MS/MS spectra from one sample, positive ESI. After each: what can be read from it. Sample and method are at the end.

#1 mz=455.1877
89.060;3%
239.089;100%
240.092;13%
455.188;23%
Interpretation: Likely Lactone G (AA-DEG), O=C1CCCCC(=O)OCCOCCO1 (C10H16O5, [2M+Na]+). This ion alone may not settle the call. Confidence 0.80. tR 187 s.

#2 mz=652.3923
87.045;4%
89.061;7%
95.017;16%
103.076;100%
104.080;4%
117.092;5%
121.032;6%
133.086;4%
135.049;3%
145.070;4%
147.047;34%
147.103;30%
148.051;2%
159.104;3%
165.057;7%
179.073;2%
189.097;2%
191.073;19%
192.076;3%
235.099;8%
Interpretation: Ion formula probably C28H62NO13S+. Confidence 0.53. tR 187 s.
Fragment ions: 87.045 = C4H7O2+; 89.061 = C4H9O2+; 95.017 = C2H7O2S+; 103.076 = C5H11O2+; 117.092 = C6H13O2+; 121.032 = C4H9O2S+; 147.047 = C6H11O2S+; 147.103 = C7H15O3+; 165.057 = C6H13O3S+; 191.073 = C8H15O3S+

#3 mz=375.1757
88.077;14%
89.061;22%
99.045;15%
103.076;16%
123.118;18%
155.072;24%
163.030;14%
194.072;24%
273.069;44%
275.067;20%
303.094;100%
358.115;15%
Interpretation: Ion formula probably C16H32KO7+. This ion alone may not settle the call. tR 191 s.

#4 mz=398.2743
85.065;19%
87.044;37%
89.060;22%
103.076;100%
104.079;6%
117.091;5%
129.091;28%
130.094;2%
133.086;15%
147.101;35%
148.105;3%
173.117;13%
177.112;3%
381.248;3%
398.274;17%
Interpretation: [M+NH4]+ of C18H36O8; best candidate, uncertain: C=CCOCCOCCOCCOCCOCCOCCOCCOC. Confidence 0.69. tR 193 s.
Ranked candidates for C18H36O8 [M+NH4]+: C=CCOCCOCCOCCOCCOCCOCCOCCOC: 0.69; none of these: 0.31
Fragment ions: 85.065 = C5H9O+; 87.044 = C4H7O2+; 89.060 = C4H9O2+; 103.076 = C5H11O2+; 117.091 = C6H13O2+; 129.091 = C7H13O2+; 147.101 = C7H15O3+; 173.117 = C9H17O3+; 398.274 = C18H40NO8+ precursor

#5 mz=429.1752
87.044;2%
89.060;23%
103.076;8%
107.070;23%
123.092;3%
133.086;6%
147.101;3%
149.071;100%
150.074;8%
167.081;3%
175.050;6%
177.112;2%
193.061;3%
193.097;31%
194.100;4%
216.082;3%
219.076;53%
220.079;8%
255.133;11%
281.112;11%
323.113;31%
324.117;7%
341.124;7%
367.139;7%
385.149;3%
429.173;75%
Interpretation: Likely formula C18H30O10 ([M+Na]+, ion C18H30NaO10+). This ion alone may not settle the call. Confidence 0.89. tR 194 s.
Fragment ions: 89.060 = C4H9O2+; 103.076 = C5H11O2+; 107.070 = C4H11O3+; 429.173 = C18H30NaO10+ precursor

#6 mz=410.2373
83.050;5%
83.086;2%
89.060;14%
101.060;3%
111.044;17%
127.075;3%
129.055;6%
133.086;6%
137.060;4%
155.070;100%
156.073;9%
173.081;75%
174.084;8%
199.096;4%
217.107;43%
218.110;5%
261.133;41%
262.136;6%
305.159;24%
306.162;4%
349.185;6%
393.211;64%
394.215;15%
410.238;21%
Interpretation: Likely formula C18H32O9 ([M+NH4]+, ion C18H36NO9+). Confidence 0.89. tR 196 s.
Ranked candidates for C18H32O9 [M+NH4]+: O=C1CCCCC(=O)OCCOCCOCCOCCOCCOCCO1 (in silico): 0.12; none of these: 0.88
Fragment ions: 83.050 = C5H7O+; 89.060 = C4H9O2+; 111.044 = C6H7O2+; 129.055 = C6H9O3+; 137.060 = C8H9O2+; 173.081 = C8H13O4+; 199.096 = C10H15O4+; 217.107 = C10H17O5+; 261.133 = C12H21O6+; 305.159 = C14H25O7+; 349.185 = C16H29O8+ (loss of C2H7NO); 393.211 = C18H33O9+ (loss of NH3); 410.238 = C18H36NO9+ precursor

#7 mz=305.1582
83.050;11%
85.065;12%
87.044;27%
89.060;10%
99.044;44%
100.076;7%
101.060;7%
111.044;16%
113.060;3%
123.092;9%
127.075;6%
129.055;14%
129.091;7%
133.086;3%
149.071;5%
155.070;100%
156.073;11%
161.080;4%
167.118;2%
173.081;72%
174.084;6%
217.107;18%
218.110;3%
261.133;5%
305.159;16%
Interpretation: Ion formula probably C14H25O7+. Confidence 0.55. tR 195 s.
Ranked candidates for C14H24O7 [M+H]+: 1,4,7,10,13-pentaoxacyclononadecane-14,19-dione, O=C1CCCCC(=O)OCCOCCOCCOCCO1: 0.20; none of these: 0.80
Fragment ions: 83.050 = C5H7O+; 85.065 = C5H9O+; 87.044 = C4H7O2+; 89.060 = C4H9O2+; 99.044 = C5H7O2+; 101.060 = C5H9O2+; 111.044 = C6H7O2+; 127.075 = C7H11O2+; 129.055 = C6H9O3+; 129.091 = C7H13O2+; 161.080 = C7H13O4+; 173.081 = C8H13O4+; 217.107 = C10H17O5+ (loss of C4H8O2); 261.133 = C12H21O6+ (loss of C2H4O); 305.159 = C14H25O7+ precursor

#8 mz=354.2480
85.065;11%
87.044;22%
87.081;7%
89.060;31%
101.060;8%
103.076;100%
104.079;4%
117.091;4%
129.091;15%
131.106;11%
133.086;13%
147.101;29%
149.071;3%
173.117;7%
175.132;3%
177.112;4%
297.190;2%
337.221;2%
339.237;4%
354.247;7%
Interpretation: Likely formula C16H32O7 ([M+NH4]+, ion C16H36NO7+). Confidence 0.86. tR 197 s.
Fragment ions: 85.065 = C5H9O+; 87.044 = C4H7O2+; 87.081 = C5H11O+; 89.060 = C4H9O2+; 101.060 = C5H9O2+; 103.076 = C5H11O2+; 117.091 = C6H13O2+; 129.091 = C7H13O2+; 131.106 = C7H15O2+; 147.101 = C7H15O3+; 173.117 = C9H17O3+; 354.247 = C16H36NO7+ precursor

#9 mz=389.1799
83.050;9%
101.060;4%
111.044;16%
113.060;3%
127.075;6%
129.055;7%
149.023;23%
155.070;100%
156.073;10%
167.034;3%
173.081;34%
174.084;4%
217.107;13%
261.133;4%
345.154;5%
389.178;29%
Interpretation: [M+H]+ of C18H28O9; best candidate, uncertain: 1,4,7,14,17-pentaoxacyclotricosane-8,13,18,23-tetrone, O=C1CCCCC(=O)OCCOC(=O)CCCCC(=O)OCCOCCO1. Confidence 0.65. tR 193 s.
Ranked candidates for C18H28O9 [M+H]+: 1,4,7,14,17-pentaoxacyclotricosane-8,13,18,23-tetrone, O=C1CCCCC(=O)OCCOC(=O)CCCCC(=O)OCCOCCO1: 0.65; none of these: 0.35
Fragment ions: 83.050 = C5H7O+; 101.060 = C5H9O2+; 111.044 = C6H7O2+; 127.075 = C7H11O2+; 129.055 = C6H9O3+; 149.023 = C8H5O3+; 173.081 = C8H13O4+; 217.107 = C10H17O5+; 261.133 = C12H21O6+; 345.154 = C16H25O8+ (loss of C2H4O); 389.178 = C18H29O9+ precursor

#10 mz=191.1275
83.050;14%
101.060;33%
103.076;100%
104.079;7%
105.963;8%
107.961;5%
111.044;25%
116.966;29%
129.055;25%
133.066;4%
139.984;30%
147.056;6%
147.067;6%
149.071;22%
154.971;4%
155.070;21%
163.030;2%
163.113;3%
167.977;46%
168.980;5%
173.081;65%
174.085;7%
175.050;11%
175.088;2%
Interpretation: Composition C9H19O4+; not identified further. Much of the strong signal is not assigned to this ion. tR 192 s.

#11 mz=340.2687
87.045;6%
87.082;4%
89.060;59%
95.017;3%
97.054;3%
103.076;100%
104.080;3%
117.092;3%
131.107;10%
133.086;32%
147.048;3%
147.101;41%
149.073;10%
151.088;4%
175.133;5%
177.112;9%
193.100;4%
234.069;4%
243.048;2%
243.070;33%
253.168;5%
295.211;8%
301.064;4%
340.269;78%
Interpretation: Likely formula C16H34O6 ([M+NH4]+, ion C16H38NO6+). Confidence 0.75. tR 193 s.
Ranked candidates for C16H34O6 [M+NH4]+: CCCCCOCCOCCOCCOCCOCCOC: 0.14; CC(C)OCCOCCOCCOCCOCCOC(C)C: 0.05; CCC(C)COCCOCCOCCOCCOCCOC: 0.04; none of these: 0.77
Fragment ions: 87.045 = C4H7O2+; 89.060 = C4H9O2+; 103.076 = C5H11O2+; 131.107 = C7H15O2+; 147.101 = C7H15O3+; 175.133 = C9H19O3+; 177.112 = C8H17O4+; 295.211 = C14H31O6+ (loss of C2H7N); 340.269 = C16H38NO6+ precursor

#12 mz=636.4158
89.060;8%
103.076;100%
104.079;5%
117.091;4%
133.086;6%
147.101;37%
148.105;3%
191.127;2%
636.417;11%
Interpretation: Likely formula C28H58O14 ([M+NH4]+, ion C28H62NO14+). Likely class: Organooxygen compounds. Confidence 0.87. tR 193 s.
Ranked candidates for C28H58O14 [M+NH4]+: COCCOCCOCCOCCOCCOCCOCCOCCOCCOCCOCCOCCOCCOC: 0.49; none of these: 0.51
Fragment ions: 89.060 = C4H9O2+; 103.076 = C5H11O2+; 117.091 = C6H13O2+; 147.101 = C7H15O3+; 636.417 = C28H62NO14+ precursor

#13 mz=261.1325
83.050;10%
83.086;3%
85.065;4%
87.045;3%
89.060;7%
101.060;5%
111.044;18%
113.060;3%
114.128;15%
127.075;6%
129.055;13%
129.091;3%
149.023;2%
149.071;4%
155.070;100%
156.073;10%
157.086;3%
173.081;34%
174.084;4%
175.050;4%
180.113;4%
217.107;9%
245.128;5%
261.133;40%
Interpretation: Ion formula probably C12H21O6+. Possibly formed in the source. Confidence 0.85. tR 191 s.
Fragment ions: 83.050 = C5H7O+; 89.060 = C4H9O2+; 101.060 = C5H9O2+; 111.044 = C6H7O2+; 127.075 = C7H11O2+; 129.055 = C6H9O3+; 173.081 = C8H13O4+ (loss of C4H8O2); 217.107 = C10H17O5+ (loss of C2H4O); 261.133 = C12H21O6+ precursor

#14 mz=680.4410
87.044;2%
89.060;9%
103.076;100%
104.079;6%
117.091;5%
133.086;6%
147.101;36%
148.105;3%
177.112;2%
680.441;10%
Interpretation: [M+NH4]+ of C30H62O15; best candidate, uncertain: COCCOCCOCCOCCOCCOCCOCCOCCOCCOCCOCCOCCOCCOCCOC. Likely class: Organooxygen compounds. Confidence 0.60. tR 197 s.
Ranked candidates for C30H62O15 [M+NH4]+: COCCOCCOCCOCCOCCOCCOCCOCCOCCOCCOCCOCCOCCOCCOC: 0.60; none of these: 0.40
Fragment ions: 89.060 = C4H9O2+; 103.076 = C5H11O2+; 117.091 = C6H13O2+; 147.101 = C7H15O3+; 680.441 = C30H66NO15+ precursor

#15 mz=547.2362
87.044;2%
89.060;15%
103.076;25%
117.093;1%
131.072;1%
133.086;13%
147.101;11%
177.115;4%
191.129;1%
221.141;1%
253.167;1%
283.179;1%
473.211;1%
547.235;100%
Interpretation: Likely formula C23H40O13 ([M+Na]+, ion C23H40NaO13+). This ion alone may not settle the call. Confidence 0.88. tR 192 s.
Fragment ions: 87.044 = C4H7O2+; 89.060 = C4H9O2+; 103.076 = C5H11O2+; 117.093 = C6H13O2+; 131.072 = C6H11O3+; 147.101 = C7H15O3+; 177.115 = C8H17O4+; 283.179 = C12H27O7+; 547.235 = C23H40NaO13+ precursor

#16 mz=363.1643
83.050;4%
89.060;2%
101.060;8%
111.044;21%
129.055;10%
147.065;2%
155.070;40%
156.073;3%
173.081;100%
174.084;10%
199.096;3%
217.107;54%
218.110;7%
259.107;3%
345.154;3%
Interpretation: [M+H]+ of C16H26O9; best candidate, uncertain: O=C(O)CCCCC(=O)OCCOCCOC(=O)CCCCC(=O)O. Confidence 0.57. tR 190 s.
Ranked candidates for C16H26O9 [M+H]+: O=C(O)CCCCC(=O)OCCOCCOC(=O)CCCCC(=O)O: 0.57; none of these: 0.43
Fragment ions: 83.050 = C5H7O+; 101.060 = C5H9O2+; 111.044 = C6H7O2+; 129.055 = C6H9O3+; 173.081 = C8H13O4+; 217.107 = C10H17O5+

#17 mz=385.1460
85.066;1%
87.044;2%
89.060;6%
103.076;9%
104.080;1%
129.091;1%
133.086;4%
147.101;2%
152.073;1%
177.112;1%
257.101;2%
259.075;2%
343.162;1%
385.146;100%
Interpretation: Ion formula probably C16H26NaO9+. This ion alone may not settle the call. Confidence 0.67. tR 189 s.
Fragment ions: 85.066 = C5H9O+; 87.044 = C4H7O2+; 89.060 = C4H9O2+; 103.076 = C5H11O2+; 129.091 = C7H13O2+; 147.101 = C7H15O3+; 177.112 = C8H17O4+; 385.146 = C16H26NaO9+ precursor

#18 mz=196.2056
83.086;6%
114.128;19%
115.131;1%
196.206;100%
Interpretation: Likely N,N-Dicyclohexylmethylamine, CN(C1CCCCC1)C1CCCCC1 (C13H25N, [M+H]+). Likely class: Organonitrogen compounds. Confidence 0.88. tR 189 s.
Ranked candidates for C13H25N [M+H]+: N,N-Dicyclohexylmethylamine, CN(C1CCCCC1)C1CCCCC1: 0.88; N-hept-6-enylcyclohexanamine, C=CCCCCCNC1CCCCC1: 0.05; none of these: 0.07
Fragment ions: 83.086 = C6H11+; 114.128 = C7H16N+ (loss of C6H10); 196.206 = C13H26N+ precursor

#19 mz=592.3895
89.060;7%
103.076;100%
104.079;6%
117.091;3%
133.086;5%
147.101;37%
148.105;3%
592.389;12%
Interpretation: [M+NH4]+ of C26H54O13; best candidate, uncertain: COCCOCCOCCOCCOCCOCCOCCOCCOCCOCCOCCOCCOC. Confidence 0.58. tR 190 s.
Ranked candidates for C26H54O13 [M+NH4]+: COCCOCCOCCOCCOCCOCCOCCOCCOCCOCCOCCOCCOC: 0.58; none of these: 0.42
Fragment ions: 89.060 = C4H9O2+; 103.076 = C5H11O2+; 147.101 = C7H15O3+; 592.389 = C26H58NO13+ precursor

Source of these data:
Organism: Homo sapiens
Mass spectrometer: Q Exactive
Preparation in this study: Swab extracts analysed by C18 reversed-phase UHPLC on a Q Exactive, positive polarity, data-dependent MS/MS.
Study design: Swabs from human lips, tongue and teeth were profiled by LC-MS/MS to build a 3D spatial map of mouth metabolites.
Material: mouth swab
Method: C18 RP-UHPLC, Q Exactive, positive mode
Study: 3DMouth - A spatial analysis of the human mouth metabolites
